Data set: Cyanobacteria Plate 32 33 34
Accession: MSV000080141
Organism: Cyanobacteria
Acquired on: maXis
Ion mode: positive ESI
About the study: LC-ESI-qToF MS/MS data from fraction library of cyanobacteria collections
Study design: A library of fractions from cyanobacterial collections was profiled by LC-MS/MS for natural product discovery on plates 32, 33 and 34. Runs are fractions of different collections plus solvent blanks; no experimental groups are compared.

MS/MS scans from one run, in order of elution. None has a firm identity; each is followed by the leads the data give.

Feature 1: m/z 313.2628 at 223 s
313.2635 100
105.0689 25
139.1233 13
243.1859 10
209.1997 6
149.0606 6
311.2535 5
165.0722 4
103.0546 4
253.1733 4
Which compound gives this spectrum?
Ion formula probably C21H33N2+. This scan alone may not settle the call. Estimated probability 0.76.
Peak assignments: 103.0546 C8H7+; 105.0689 C8H9+; 139.1233 C8H15N2+; 209.1997 C13H25N2+; 243.1859 C16H23N2+ loss of C5H10; 313.2635 C21H33N2+ precursor

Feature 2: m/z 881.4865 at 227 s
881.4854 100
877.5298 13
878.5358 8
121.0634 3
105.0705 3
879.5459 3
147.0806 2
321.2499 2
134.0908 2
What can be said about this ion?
Ion formula probably C44H74NaO16+. Another ion of the same compound would help confirm this.

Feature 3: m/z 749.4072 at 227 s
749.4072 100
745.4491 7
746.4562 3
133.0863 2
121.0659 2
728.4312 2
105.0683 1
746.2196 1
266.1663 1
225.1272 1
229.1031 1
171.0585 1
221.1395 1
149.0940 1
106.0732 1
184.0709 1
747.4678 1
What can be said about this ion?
Composition C38H62NaO13+; not identified further. Another ion of the same compound would help confirm this.

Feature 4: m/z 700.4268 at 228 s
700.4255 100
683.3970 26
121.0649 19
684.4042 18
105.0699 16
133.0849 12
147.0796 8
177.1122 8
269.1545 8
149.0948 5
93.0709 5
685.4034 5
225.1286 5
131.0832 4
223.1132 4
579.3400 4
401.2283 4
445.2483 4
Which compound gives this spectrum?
Losses from the precursor: NH3 to 683.3970. Low-mass fragments fit 105.0699 C8H9+. No confident formula. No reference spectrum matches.

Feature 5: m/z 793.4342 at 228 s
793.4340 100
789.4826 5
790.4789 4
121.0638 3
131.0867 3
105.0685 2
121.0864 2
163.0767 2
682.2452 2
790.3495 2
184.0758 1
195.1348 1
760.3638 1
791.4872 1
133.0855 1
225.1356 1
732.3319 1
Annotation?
Ion formula probably C40H66NaO14+. Another ion of the same compound would help confirm this.

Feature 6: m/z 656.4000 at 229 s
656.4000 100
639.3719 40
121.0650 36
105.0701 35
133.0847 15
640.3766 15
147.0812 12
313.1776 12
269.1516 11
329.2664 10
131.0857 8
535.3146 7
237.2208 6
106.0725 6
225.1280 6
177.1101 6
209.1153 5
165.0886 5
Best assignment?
Losses from the precursor: NH3 to 639.3719. Low-mass fragments fit 131.0857 C10H11+, 105.0701 C8H9+. No confident formula. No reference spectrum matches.

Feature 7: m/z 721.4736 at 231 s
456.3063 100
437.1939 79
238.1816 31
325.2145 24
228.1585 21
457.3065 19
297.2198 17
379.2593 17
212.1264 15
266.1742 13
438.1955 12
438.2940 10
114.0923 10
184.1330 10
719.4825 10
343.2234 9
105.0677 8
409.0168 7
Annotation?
Low-mass fragments fit 114.0923 C6H12NO+. Ranked ion formulas (unconfirmed): C38H65N4O9+ 0.12. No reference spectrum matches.

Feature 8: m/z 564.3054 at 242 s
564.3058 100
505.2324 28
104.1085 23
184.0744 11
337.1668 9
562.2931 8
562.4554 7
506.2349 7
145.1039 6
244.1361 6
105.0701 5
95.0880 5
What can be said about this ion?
Likely the lipid LPC 20:5 (C28H48NO7P, [M+Na]+). Estimated probability 0.82.
Peak assignments: 105.0701 C8H9+; 505.2324 C25H39NaO7P+ loss of C3H9N; 564.3058 C28H48NNaO7P+ precursor

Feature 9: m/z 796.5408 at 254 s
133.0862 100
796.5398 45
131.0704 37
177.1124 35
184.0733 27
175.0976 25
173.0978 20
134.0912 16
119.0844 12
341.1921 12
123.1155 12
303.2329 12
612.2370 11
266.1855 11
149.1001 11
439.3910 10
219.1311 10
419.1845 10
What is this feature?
Low-mass fragments fit 133.0862 C6H13O3+. Possible markers: 133.0862 (polyethylene glycol unit). No confident formula. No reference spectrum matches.

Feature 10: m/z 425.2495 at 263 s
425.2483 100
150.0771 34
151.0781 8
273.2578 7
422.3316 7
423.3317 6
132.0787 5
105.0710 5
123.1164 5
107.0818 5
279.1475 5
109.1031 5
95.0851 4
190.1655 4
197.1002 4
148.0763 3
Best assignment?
Low-mass fragments fit 123.1164 C9H15+, 95.0851 C7H11+. No confident formula. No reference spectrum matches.

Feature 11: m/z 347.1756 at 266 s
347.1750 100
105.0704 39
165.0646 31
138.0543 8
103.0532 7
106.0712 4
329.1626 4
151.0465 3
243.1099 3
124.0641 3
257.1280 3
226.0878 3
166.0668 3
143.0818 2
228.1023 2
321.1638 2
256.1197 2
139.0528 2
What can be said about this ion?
Ion C22H23N2O2+, likely [M+H]+ of C22H22N2O2; structure open. Estimated probability 0.83.
Peak assignments: 103.0532 C8H7+; 105.0704 C8H9+; 138.0543 C7H8NO2+; 143.0818 C6H11N2O2+; 165.0646 C8H9N2O2+; 228.1023 C14H14NO2+; 257.1280 C15H17N2O2+ loss of C7H6; 329.1626 C22H21N2O+ loss of H2O; 347.1750 C22H23N2O2+ precursor
Candidates for C22H22N2O2 [M+H]+, with the chance of each: 2,5-bis(2-phenylethylamino)cyclohexa-2,5-diene-1,4-dione, O=C1C=C(NCCc2ccccc2)C(=O)C=C1NCCc1ccccc1, p=48%; something else, p=52%

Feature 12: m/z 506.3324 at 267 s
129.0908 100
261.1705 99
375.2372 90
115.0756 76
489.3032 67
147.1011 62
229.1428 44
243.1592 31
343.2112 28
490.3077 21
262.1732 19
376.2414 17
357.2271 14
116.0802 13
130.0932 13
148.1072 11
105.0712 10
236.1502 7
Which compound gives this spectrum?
Ion formula probably C25H48NO9+. Another ion of the same compound would help confirm this. Estimated probability 0.69.
Peak assignments: 115.0756 C6H11O2+; 129.0908 C7H13O2+; 147.1011 C7H15O3+; 229.1428 C12H21O4+; 236.1502 C10H22NO5+; 243.1592 C13H23O4+; 261.1705 C13H25O5+; 343.2112 C18H31O6+; 357.2271 C19H33O6+; 375.2372 C19H35O7+; 489.3032 C25H45O9+ loss of NH3

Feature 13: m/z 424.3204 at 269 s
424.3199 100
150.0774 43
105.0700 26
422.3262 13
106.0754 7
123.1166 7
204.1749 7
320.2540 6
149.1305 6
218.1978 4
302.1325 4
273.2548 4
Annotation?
Low-mass fragments fit 123.1166 C9H15+, 105.0700 C8H9+. No confident formula. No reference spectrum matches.

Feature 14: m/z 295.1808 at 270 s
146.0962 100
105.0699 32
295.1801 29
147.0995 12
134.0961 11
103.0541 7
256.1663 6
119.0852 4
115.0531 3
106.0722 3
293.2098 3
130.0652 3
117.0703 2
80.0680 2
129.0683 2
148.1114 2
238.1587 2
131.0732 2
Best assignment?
Ion C19H23N2O+, likely [M+H]+ of C19H22N2O; structure open. Estimated probability 0.88.
Peak assignments: 103.0541 C8H7+; 105.0699 C8H9+; 134.0961 C9H12N+; 146.0962 C10H12N+; 295.1801 C19H23N2O+ precursor

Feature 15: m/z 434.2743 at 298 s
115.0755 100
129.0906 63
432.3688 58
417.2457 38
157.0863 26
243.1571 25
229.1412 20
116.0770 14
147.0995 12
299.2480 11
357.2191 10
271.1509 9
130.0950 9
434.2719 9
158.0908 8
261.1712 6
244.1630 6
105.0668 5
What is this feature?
Losses from the precursor: NH3 to 417.2457. Low-mass fragments fit 157.0863 C8H13O3+. No confident formula. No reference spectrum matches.

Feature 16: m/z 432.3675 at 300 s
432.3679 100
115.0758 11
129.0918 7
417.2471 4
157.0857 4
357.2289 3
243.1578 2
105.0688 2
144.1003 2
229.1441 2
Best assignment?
Low-mass fragments fit 129.0918 C7H13O2+, 115.0758 C6H11O2+. No confident formula. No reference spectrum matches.

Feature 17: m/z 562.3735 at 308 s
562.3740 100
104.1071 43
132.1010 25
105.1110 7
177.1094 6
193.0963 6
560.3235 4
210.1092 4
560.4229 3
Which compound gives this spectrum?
Likely LDGCC 22:6, CCC=CCC=CCC=CCC=CCC=CCC=CCCC(=O)OCC(O)COC(OCC[N+](C)(C)C)C(=O)[O-] or a close isomer (C32H51NO7, [M+H]+). Estimated probability 0.77.
Peak assignments: 104.1071 C5H14NO+; 132.1010 C6H14NO2+; 562.3740 C32H52NO7+ precursor
Candidates for C32H51NO7 [M+H]+, with the chance of each: LDGCC 22:6, CCC=CCC=CCC=CCC=CCC=CCC=CCCC(=O)OCC(O)COC(OCC[N+](C)(C)C)C(=O)[O-], p=77%; something else, p=23%

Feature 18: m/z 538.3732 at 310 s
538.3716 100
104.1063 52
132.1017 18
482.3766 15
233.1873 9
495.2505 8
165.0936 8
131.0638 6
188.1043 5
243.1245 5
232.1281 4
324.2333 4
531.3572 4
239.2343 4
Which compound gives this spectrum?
[M+Na]+ of C28H53NO7; a weak lead is LDGCC 18:1, CCCCCCCCC=CCCCCCCCC(=O)OCC(O)COC(OCC[N+](C)(C)C)C(=O)[O-] or something close to it. Estimated probability 0.53.
Peak assignments: 104.1063 C5H14NO+; 132.1017 C6H14NO2+; 188.1043 C10H15NNaO+; 233.1873 C14H26NaO+; 538.3716 C28H53NNaO7+ precursor
Candidates for C28H53NO7 [M+Na]+, with the chance of each: LDGCC 18:1, CCCCCCCCC=CCCCCCCCC(=O)OCC(O)COC(OCC[N+](C)(C)C)C(=O)[O-], p=29%; something else, p=71%

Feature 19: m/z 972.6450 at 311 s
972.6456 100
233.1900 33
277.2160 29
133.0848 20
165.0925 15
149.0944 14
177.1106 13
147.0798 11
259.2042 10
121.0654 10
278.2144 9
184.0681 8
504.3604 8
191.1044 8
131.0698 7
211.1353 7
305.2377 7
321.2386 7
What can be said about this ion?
Ion formula probably C48H94NO18+. Estimated probability 0.71.
Peak assignments: 121.0654 C8H9O+; 131.0698 C6H11O3+; 133.0848 C6H13O3+; 147.0798 C10H11O+; 211.1353 C15H17N+•; 233.1900 C16H25O+; 259.2042 C18H27O+; 277.2160 C18H29O2+; 504.3604 C37H46N+; 972.6456 C48H94NO18+ precursor

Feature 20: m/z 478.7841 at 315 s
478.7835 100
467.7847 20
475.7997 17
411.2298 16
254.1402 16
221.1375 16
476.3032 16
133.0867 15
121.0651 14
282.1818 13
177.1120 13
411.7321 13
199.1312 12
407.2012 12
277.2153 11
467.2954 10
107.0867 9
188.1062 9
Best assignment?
Low-mass fragments fit 133.0867 C6H13O3+, 121.0651 C8H9O+. Possible markers: 133.0867 (polyethylene glycol unit). No confident formula. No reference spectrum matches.

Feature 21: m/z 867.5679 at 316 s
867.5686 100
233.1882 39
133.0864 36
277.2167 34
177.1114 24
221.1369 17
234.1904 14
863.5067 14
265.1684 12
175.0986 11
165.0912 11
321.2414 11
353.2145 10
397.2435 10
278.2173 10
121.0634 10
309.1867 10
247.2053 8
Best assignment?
Ion formula probably C44H83O16+. Another ion of the same compound would help confirm this. Estimated probability 0.71.
Peak assignments: 133.0864 C6H13O3+; 165.0912 C10H13O2+; 221.1369 C10H21O5+; 247.2053 C17H27O+; 277.2167 C18H29O2+; 309.1867 C21H25O2+; 321.2414 C20H33O3+; 353.2145 C16H33O8+; 397.2435 C18H37O9+; 867.5686 C44H83O16+ precursor

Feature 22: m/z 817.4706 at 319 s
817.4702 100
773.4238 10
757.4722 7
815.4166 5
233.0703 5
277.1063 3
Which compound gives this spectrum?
Ion formula probably C40H74KO14+. Another ion of the same compound would help confirm this.

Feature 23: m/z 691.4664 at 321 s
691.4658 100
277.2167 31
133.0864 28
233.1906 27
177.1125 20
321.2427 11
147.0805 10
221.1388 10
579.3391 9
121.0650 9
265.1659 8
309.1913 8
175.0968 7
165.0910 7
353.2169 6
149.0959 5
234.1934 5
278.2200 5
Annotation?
[M+H]+ of C36H66O12; a weak lead is Octoxynol-11, CC(C)(C)CC(C)(C)c1ccc(OCCOCCOCCOCCOCCOCCOCCOCCOCCOCCOCCO)cc1 or something close to it. Estimated probability 0.51.
Peak assignments: 121.0650 C8H9O+; 133.0864 C6H13O3+; 147.0805 C10H11O+; 149.0959 C10H13O+; 165.0910 C10H13O2+; 175.0968 C8H15O4+; 221.1388 C10H21O5+; 233.1906 C16H25O+; 265.1659 C12H25O6+; 277.2167 C18H29O2+; 309.1913 C14H29O7+; 321.2427 C20H33O3+; 353.2169 C16H33O8+; 579.3391 C28H51O12+; 691.4658 C36H67O12+ precursor
Candidates for C36H66O12 [M+H]+, with the chance of each: Octoxynol-11, CC(C)(C)CC(C)(C)c1ccc(OCCOCCOCCOCCOCCOCCOCCOCCOCCOCCOCCO)cc1, p=34%; CCCCCCCCc1ccc(OCCOCCOCCOCCOCCOCCOCCOCCOCCOCCOCCO)cc1, p=11%; something else, p=55%

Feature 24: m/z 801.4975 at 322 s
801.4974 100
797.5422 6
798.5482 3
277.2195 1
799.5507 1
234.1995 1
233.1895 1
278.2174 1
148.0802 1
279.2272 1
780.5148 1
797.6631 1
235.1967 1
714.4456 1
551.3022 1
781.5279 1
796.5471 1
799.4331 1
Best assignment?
Ion formula probably C40H74NaO14+. Another ion of the same compound would help confirm this.

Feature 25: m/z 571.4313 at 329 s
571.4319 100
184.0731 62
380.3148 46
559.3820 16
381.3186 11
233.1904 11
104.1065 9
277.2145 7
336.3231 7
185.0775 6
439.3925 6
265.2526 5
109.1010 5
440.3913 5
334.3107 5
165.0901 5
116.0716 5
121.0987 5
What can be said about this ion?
Low-mass fragments fit 116.0716 C5H10NO2+, 109.1010 C8H13+, 104.1065 C5H14NO+. No confident formula. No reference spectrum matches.
